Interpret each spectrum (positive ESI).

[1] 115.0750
1) 50.013[10.46]
2) 51.022[38.40] C4H3+
3) 58.067[24.35]
4) 61.007[6.76]
5) 62.013[27.08]
6) 63.021[100.00] C5H3+
7) 74.015[27.29]
8) 89.036[21.51]
Annotation: Likely formula C6H10O2 ([M+H]+, ion C6H11O2+). Estimated probability 0.85. RT = 1.6 min

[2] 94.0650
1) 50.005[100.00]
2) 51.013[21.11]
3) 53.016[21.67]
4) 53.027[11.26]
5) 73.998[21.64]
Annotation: Best ion formula, uncertain: C6H8N+. This scan alone may not settle the call. Much of the strong signal is not assigned to this ion. RT = 1.1 min

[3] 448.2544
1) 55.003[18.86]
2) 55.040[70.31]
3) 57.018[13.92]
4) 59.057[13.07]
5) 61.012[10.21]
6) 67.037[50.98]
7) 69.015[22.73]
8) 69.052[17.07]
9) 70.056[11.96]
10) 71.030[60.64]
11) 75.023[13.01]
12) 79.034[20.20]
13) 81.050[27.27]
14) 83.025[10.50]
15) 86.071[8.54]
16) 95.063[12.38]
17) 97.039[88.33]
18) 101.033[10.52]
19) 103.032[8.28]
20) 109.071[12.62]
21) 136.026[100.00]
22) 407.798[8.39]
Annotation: By mass alone: 101.033 C3H5N2O2+, 83.025 C3H3N2O+. Formula: undetermined. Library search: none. RT = 1.5 min

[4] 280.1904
1) 53.036[6.97]
2) 55.017[6.06] C3H3O+
3) 55.053[22.49] C4H7+
4) 56.054[6.63]
5) 65.037[6.78] C5H5+
6) 67.020[6.16]
7) 67.054[15.38] C5H7+
8) 68.050[52.05] C4H6N+
9) 77.037[15.99] C6H5+
10) 78.032[16.46] C5H4N+
11) 79.051[4.22]
12) 81.068[5.23]
13) 91.049[4.22]
14) 94.026[4.13]
15) 94.994[5.37]
16) 96.044[100.00] C5H6NO+
Annotation: Likely formula C16H25NO3 ([M+H]+, ion C16H26NO3+). Estimated probability 0.72. RT = 1.4 min

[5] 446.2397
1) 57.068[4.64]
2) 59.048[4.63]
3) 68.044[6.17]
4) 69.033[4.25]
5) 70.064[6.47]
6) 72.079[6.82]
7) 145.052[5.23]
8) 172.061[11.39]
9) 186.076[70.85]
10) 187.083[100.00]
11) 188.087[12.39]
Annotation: By mass alone: 72.079 C4H10N+, 70.064 C4H8N+. Formula: undetermined. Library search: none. RT = 1.6 min

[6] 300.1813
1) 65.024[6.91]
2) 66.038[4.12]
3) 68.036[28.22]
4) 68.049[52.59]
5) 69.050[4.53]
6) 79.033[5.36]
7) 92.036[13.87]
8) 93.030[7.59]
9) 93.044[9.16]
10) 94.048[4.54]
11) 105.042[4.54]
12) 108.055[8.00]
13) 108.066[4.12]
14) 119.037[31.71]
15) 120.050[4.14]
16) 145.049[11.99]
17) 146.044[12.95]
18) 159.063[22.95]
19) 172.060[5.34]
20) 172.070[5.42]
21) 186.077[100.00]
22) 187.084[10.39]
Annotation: Formula: undetermined. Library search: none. RT = 1.6 min

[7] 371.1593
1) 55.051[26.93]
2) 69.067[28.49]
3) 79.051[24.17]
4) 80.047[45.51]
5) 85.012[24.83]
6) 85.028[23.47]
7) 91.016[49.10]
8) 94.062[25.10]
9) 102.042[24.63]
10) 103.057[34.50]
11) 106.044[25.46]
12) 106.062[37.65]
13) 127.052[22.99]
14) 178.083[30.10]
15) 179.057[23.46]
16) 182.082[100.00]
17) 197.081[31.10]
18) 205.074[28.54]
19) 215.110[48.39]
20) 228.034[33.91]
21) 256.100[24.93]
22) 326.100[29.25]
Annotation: Mass differences fit C2H7N to 326.100. By mass alone: 85.028 C4H5O2+. Formula: undetermined. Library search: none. RT = 1.4 min

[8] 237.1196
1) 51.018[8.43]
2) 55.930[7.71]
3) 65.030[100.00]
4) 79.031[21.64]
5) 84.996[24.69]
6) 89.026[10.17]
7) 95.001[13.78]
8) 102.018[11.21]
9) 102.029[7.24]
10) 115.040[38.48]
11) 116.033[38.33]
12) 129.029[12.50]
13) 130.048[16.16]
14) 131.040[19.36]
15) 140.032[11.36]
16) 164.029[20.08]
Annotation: By mass alone: 116.033 C4H6NO3+, 102.018 C3H4NO3+. Formula: undetermined. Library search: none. RT = 1.1 min

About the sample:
Organism: Antarctic bacteria
Instrument: Agilent QTOF
Preparation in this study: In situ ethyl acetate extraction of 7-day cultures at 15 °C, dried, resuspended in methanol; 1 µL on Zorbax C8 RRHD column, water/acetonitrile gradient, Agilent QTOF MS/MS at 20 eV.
This injection: medium: IMA
Data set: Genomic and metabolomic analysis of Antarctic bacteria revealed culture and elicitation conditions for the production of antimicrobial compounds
